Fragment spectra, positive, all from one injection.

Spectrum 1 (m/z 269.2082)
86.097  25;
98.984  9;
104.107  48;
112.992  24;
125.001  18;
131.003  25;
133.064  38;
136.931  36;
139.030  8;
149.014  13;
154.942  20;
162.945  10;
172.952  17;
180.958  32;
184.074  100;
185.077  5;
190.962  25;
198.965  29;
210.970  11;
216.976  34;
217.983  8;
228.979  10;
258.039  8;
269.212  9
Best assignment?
Small ions: 104.107 C5H14NO+. Commonly read as 104.107 (choline), though other structures fit. Elutes at 6.5 min.

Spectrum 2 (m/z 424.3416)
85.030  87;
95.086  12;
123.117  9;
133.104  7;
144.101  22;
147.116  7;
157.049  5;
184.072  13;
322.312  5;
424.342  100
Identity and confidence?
Composition C25H46NO4+; not identified further. This scan alone may not settle the call. Elutes at 6.6 min.

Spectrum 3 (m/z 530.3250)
79.057  6;
81.068  5;
91.054  6 C7H7+;
93.070  10 C7H9+;
95.086  5 C7H11+;
98.984  9 H4O4P+;
105.069  4 C8H9+;
107.086  4 C8H11+;
109.102  5;
117.070  6 C9H9+;
121.103  5;
131.086  7 C10H11+;
142.027  5 C2H9NO4P+;
146.982  4;
149.130  5;
159.116  7 C12H15+;
161.135  5;
163.154  5;
173.024  7;
173.133  4 C13H17+;
198.973  6;
203.183  4;
216.063  8 C5H15NO6P+;
217.194  4 C16H25+;
315.271  10;
358.309  16 C24H40NO+;
359.321  8;
389.304  100 C25H41O3+;
390.310  29;
391.318  4;
437.204  8;
473.263  9
What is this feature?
Likely the lipid LPE 22:4 (C27H48NO7P, [M+H]+). Confidence 0.80. Elutes at 6.7 min.

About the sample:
Source: Mus musculus
Instrument: impact
Preparation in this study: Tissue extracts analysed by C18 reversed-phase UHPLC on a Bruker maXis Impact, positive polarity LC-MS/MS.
Sample metadata: method: C18 RP-UHPLC positive maXis Impact; material: cervix; treatment: GBS colonization
Accession: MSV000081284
